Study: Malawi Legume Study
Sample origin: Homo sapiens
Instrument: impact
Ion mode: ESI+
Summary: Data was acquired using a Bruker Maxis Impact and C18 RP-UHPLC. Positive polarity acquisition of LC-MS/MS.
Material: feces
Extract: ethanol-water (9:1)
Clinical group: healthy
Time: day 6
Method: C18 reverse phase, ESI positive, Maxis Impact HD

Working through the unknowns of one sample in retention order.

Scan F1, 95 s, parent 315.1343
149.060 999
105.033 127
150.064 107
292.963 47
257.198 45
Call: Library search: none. Tentative formulas, best first: C17H19N2O4+ (51% of fragment height). The first would be C17H18N2O4 as [M+H]+. Under C17H19N2O4+: assigned ions: 149.060 C9H9O2+, 105.033 C7H5O+.

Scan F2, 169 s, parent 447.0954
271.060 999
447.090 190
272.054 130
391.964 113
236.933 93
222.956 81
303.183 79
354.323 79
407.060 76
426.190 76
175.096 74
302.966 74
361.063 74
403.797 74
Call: Tentative composition C21H19O11+. This scan alone may not settle the call.
Peak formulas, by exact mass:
- m/z 271.060 C15H11O5+ loss of C6H8O6
- m/z 407.060 C18H15O11+ loss of C3H4
- m/z 447.090 C21H19O11+ (precursor)

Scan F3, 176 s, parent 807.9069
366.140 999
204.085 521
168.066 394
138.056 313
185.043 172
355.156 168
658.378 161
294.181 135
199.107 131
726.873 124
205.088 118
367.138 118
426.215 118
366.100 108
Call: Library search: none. Formula: undetermined. Fragments with one fitting formula: 138.056 C7H8NO2+.

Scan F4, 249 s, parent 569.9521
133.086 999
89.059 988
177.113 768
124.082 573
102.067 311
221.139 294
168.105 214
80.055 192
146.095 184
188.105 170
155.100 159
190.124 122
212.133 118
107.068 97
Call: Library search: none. Formula: undetermined. Fragments with one fitting formula: 89.059 C4H9O2+. Commonly read as 89.059 (polyethylene glycol unit), though other structures fit.

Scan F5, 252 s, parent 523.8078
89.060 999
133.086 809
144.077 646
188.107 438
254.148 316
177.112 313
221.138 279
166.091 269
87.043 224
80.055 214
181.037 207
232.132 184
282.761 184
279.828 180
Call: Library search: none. Formula: undetermined. Fragments with one fitting formula: 89.060 C4H9O2+, 87.043 C4H7O2+. Commonly read as 89.060 (polyethylene glycol unit), though other structures fit.

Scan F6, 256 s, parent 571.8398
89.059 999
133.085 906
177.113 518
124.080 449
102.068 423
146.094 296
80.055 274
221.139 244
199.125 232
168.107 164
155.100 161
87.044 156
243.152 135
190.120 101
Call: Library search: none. Formula: undetermined. Fragments with one fitting formula: 89.059 C4H9O2+, 87.044 C4H7O2+. Commonly read as 89.059 (polyethylene glycol unit), though other structures fit.

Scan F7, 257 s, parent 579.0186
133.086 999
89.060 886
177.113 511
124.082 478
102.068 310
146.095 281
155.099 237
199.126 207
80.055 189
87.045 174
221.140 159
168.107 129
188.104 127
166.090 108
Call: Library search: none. Formula: undetermined. Fragments with one fitting formula: 89.060 C4H9O2+, 87.045 C4H7O2+. Commonly read as 89.060 (polyethylene glycol unit), though other structures fit.

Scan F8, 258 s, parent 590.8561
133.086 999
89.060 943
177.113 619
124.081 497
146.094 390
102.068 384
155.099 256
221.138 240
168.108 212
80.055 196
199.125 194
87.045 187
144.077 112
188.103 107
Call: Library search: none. Formula: undetermined. Fragments with one fitting formula: 89.060 C4H9O2+, 87.045 C4H7O2+. Commonly read as 89.060 (polyethylene glycol unit), though other structures fit.

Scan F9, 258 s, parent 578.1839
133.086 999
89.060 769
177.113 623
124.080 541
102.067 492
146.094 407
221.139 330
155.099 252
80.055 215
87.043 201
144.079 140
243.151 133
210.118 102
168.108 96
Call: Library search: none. Formula: undetermined. Fragments with one fitting formula: 89.060 C4H9O2+, 87.043 C4H7O2+. Commonly read as 89.060 (polyethylene glycol unit), though other structures fit.

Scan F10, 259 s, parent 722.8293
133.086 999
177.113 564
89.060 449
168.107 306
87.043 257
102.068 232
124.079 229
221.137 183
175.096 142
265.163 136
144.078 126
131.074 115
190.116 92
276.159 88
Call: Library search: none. Formula: undetermined. Fragments with one fitting formula: 89.060 C4H9O2+, 87.043 C4H7O2+. Commonly read as 89.060 (polyethylene glycol unit), though other structures fit.

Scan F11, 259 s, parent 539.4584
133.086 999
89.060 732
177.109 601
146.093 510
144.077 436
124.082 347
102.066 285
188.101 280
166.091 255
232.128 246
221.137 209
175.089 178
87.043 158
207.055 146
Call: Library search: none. Formula: undetermined. Fragments with one fitting formula: 89.060 C4H9O2+, 87.043 C4H7O2+. Commonly read as 89.060 (polyethylene glycol unit), though other structures fit.

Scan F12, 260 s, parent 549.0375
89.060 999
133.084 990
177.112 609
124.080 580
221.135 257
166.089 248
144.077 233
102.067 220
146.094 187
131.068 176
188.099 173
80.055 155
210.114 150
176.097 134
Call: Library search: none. Formula: undetermined. Fragments with one fitting formula: 89.060 C4H9O2+. Commonly read as 89.060 (polyethylene glycol unit), though other structures fit.

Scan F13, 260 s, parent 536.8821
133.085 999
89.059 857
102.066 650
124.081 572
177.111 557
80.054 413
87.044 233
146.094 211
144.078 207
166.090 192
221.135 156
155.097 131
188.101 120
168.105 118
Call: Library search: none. Formula: undetermined. Fragments with one fitting formula: 89.059 C4H9O2+, 87.044 C4H7O2+. Commonly read as 89.059 (polyethylene glycol unit), though other structures fit.

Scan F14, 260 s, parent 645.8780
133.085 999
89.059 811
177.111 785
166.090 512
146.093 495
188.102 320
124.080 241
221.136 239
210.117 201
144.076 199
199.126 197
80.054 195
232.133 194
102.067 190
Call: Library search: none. Formula: undetermined. Fragments with one fitting formula: 144.076 C5H10N3O2+, 89.059 C4H9O2+. Commonly read as 89.059 (polyethylene glycol unit), though other structures fit.

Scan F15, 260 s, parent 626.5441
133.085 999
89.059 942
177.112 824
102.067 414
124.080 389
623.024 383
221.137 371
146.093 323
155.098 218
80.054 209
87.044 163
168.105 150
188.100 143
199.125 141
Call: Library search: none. Formula: undetermined. Fragments with one fitting formula: 89.059 C4H9O2+, 87.044 C4H7O2+. Commonly read as 89.059 (polyethylene glycol unit), though other structures fit.

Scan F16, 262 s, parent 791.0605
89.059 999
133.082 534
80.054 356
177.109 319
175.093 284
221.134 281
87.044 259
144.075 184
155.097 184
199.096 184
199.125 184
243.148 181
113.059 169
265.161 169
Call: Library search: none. Formula: undetermined. Fragments with one fitting formula: 89.059 C4H9O2+, 87.044 C4H7O2+. Commonly read as 89.059 (polyethylene glycol unit), though other structures fit.

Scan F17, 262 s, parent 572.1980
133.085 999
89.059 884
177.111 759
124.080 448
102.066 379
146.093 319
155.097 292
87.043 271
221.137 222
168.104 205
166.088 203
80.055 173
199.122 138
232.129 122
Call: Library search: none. Formula: undetermined. Fragments with one fitting formula: 89.059 C4H9O2+, 87.043 C4H7O2+. Commonly read as 89.059 (polyethylene glycol unit), though other structures fit.

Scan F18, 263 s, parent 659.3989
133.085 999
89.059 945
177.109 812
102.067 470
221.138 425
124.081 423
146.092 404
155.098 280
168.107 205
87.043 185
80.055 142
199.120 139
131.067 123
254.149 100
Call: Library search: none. Formula: undetermined. Fragments with one fitting formula: 89.059 C4H9O2+, 87.043 C4H7O2+. Commonly read as 89.059 (polyethylene glycol unit), though other structures fit.

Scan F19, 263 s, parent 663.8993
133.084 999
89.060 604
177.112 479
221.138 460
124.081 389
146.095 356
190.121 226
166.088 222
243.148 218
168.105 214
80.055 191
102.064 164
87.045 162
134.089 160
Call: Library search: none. Formula: undetermined. Fragments with one fitting formula: 89.060 C4H9O2+, 87.045 C4H7O2+. Commonly read as 89.060 (polyethylene glycol unit), though other structures fit.

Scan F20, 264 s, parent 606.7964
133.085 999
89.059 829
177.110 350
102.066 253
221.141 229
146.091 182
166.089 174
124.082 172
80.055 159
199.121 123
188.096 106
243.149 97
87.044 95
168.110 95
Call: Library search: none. Formula: undetermined. Fragments with one fitting formula: 146.091 C5H12N3O2+, 89.059 C4H9O2+, 87.044 C4H7O2+. Commonly read as 89.059 (polyethylene glycol unit), though other structures fit.

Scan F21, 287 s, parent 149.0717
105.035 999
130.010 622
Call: Tentative composition C8H9N2O+. This scan alone may not settle the call.
Peak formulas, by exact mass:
- m/z 105.035 C7H5O+ loss of CH4N2

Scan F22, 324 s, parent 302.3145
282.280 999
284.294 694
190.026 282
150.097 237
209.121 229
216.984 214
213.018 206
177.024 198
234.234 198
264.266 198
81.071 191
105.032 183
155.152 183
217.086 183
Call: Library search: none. Formula: undetermined. Fragments with one fitting formula: 81.071 C6H9+.

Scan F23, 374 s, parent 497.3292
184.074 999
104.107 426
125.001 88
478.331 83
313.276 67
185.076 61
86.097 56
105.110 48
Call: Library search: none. Formula: undetermined. Fragments with one fitting formula: 104.107 C5H14NO+, 86.097 C5H12N+. Commonly read as 104.107 (choline), though other structures fit.

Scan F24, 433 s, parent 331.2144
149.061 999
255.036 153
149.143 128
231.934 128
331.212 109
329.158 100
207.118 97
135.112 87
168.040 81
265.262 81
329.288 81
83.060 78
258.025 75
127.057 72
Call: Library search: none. Formula: undetermined. Fragments with one fitting formula: 135.112 C5H15N2O2+, 83.060 C4H7N2+.

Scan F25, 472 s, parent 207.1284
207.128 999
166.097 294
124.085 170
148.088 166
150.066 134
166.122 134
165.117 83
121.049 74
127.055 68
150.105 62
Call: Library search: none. Formula: undetermined. Precursor loses C2H2O to 165.117.

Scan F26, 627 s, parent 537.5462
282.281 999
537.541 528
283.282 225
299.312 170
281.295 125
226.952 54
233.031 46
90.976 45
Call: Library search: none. Tentative formulas, best first: C33H69N4O+ (33% of fragment height).
